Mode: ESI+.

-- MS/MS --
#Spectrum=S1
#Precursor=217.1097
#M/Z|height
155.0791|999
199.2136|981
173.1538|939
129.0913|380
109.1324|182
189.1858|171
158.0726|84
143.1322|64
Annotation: By mass alone: 158.0726 C9H8N3+. Retention time: 0.5 min.

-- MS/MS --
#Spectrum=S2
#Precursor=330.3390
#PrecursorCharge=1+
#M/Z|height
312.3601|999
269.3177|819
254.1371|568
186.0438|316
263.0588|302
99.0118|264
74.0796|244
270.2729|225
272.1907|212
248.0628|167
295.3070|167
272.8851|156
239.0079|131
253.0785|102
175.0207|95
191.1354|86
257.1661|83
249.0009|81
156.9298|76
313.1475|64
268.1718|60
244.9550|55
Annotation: Best ion formula, uncertain: C20H44NO2+. A better scan would help confirm this. Much of the strong signal is not assigned to this ion. Retention time: 1.0 min.

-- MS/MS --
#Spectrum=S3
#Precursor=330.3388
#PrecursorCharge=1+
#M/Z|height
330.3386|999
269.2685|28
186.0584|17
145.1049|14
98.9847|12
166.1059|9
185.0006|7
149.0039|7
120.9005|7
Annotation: Best ion formula, uncertain: C20H44NO2+. Retention time: 0.4 min.

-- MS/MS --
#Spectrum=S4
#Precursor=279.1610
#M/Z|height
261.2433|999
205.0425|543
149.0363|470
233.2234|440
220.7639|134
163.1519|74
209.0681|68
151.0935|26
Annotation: Best ion formula, uncertain: C16H23O4+. A better scan would help confirm this. Much of the strong signal is not assigned to this ion. Retention time: 0.3 min.

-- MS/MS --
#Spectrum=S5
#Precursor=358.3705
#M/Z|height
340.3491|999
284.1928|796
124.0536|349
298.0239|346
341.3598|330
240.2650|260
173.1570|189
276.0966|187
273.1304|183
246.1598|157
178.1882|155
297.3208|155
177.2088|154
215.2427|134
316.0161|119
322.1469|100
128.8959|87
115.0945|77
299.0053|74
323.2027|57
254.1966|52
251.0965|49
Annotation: Best ion formula, uncertain: C22H48NO2+. A better scan would help confirm this. Much of the strong signal is not assigned to this ion. Retention time: 0.5 min.

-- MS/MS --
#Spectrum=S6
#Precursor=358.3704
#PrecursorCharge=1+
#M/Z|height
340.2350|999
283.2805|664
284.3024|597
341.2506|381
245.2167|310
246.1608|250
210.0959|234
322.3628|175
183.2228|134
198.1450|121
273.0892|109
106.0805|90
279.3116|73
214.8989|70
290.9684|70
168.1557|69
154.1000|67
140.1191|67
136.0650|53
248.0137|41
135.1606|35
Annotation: Best ion formula, uncertain: C22H48NO2+. A better scan would help confirm this. Much of the strong signal is not assigned to this ion. Retention time: 1.0 min.

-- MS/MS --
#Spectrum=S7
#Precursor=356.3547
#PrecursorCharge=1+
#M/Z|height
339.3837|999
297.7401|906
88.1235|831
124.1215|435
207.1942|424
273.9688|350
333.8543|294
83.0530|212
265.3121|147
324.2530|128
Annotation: Best ion formula, uncertain: C22H46NO2+. Much of the strong signal is not assigned to this ion. Retention time: 0.2 min.

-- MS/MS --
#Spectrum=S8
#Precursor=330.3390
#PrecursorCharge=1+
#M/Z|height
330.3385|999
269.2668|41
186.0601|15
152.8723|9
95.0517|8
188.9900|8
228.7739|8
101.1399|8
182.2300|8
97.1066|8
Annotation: Composition C20H44NO2+; not identified further. A better scan would help confirm this. Retention time: 1.0 min.

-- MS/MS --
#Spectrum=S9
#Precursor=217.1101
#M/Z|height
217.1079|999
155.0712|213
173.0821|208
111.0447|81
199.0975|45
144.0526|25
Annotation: By mass alone: 173.0821 C8H13O4+. Retention time: 0.7 min.

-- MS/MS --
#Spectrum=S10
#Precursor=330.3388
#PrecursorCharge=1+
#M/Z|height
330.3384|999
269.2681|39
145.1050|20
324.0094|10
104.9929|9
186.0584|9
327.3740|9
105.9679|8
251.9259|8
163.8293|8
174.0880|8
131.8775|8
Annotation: Best ion formula, uncertain: C20H44NO2+. Retention time: 0.6 min.

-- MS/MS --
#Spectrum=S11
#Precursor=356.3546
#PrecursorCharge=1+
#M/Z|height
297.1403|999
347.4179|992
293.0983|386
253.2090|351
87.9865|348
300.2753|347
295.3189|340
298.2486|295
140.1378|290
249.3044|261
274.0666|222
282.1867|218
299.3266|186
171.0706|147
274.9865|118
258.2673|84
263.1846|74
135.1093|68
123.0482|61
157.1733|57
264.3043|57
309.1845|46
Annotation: Best ion formula, uncertain: C22H46NO2+. Much of the strong signal is not assigned to this ion. Retention time: 0.8 min.

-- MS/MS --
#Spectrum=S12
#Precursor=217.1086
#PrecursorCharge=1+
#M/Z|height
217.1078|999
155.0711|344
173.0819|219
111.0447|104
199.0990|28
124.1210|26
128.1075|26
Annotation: Candidate ion formulas, none certain: C10H17O5+, score 0.82. If right, neutral C10H16O5, [M+H]+. If C10H17O5+: peaks explained: 173.0819 C8H13O4+, 155.0711 C8H11O3+, 111.0447 C6H7O2+. Retention time: 0.3 min.

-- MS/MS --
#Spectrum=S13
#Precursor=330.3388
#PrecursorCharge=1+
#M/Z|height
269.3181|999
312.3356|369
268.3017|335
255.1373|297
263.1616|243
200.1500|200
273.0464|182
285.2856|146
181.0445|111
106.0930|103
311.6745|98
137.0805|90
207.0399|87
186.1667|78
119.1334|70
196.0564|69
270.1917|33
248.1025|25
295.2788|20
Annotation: Best ion formula, uncertain: C20H44NO2+. Much of the strong signal is not assigned to this ion. Retention time: 0.6 min.

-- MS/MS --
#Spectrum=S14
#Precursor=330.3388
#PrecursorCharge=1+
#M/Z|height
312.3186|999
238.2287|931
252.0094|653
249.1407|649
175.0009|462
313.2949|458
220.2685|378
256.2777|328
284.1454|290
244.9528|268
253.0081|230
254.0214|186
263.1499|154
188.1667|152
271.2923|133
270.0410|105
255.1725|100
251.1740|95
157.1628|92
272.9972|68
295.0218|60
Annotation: Best ion formula, uncertain: C20H44NO2+. A better scan would help confirm this. Much of the strong signal is not assigned to this ion. Retention time: 0.4 min.

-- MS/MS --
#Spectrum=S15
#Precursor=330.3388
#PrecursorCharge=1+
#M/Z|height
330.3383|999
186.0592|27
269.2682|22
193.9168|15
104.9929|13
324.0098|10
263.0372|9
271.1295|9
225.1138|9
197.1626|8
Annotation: Best ion formula, uncertain: C20H44NO2+. Retention time: 0.2 min.

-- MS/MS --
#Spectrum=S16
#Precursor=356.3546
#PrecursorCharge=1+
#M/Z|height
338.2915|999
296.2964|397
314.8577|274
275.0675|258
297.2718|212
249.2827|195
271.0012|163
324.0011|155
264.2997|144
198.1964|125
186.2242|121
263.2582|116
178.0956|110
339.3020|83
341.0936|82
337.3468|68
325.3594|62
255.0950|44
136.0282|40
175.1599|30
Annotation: Best ion formula, uncertain: C22H46NO2+. Much of the strong signal is not assigned to this ion. Retention time: 0.9 min.

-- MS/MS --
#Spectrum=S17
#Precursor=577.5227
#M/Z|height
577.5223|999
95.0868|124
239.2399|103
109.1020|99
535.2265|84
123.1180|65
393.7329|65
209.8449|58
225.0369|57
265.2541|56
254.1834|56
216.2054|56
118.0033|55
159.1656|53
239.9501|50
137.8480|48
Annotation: Best ion formula, uncertain: C37H69O4+. Retention time: 0.7 min.

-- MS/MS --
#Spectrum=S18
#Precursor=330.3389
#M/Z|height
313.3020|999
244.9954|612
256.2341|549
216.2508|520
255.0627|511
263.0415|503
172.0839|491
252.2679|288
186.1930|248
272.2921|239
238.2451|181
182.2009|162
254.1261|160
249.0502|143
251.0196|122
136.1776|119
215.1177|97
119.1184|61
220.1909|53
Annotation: Best ion formula, uncertain: C20H44NO2+. A better scan would help confirm this. Much of the strong signal is not assigned to this ion. Retention time: 0.8 min.

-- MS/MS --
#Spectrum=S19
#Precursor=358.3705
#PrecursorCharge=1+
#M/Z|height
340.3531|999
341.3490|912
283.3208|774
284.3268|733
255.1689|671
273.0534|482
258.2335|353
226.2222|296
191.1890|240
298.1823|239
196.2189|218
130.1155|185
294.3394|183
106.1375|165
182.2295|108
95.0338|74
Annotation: Best ion formula, uncertain: C22H48NO2+. A better scan would help confirm this. Much of the strong signal is not assigned to this ion. Retention time: 0.7 min.

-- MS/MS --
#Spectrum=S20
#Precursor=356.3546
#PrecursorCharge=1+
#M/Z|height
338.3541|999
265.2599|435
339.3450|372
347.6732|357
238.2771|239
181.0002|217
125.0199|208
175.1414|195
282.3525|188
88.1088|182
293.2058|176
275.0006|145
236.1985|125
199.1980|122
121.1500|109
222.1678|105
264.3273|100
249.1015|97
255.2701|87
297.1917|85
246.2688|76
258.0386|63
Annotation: Best ion formula, uncertain: C22H46NO2+. Much of the strong signal is not assigned to this ion. Retention time: 0.6 min.

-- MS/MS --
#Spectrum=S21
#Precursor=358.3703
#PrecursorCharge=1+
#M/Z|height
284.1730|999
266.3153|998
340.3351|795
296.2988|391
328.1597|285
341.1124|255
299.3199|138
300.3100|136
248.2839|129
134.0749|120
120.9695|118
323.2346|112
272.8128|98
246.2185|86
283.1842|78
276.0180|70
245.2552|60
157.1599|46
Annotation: Best ion formula, uncertain: C22H48NO2+. Much of the strong signal is not assigned to this ion. Retention time: 0.1 min.

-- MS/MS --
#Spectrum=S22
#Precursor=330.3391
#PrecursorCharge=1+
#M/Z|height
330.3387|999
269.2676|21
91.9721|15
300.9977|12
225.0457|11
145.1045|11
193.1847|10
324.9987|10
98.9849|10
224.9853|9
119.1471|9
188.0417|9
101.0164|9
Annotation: Composition C20H44NO2+; not identified further. A better scan would help confirm this. Retention time: 0.1 min.

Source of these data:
Organism or sample type: Homo sapiens
Acquired on: LTQ Orbitrap Velos
Treatment: viral protein NSP10 plasmid
Material: cells
Strain: HEK293T
Time: 48 h
Data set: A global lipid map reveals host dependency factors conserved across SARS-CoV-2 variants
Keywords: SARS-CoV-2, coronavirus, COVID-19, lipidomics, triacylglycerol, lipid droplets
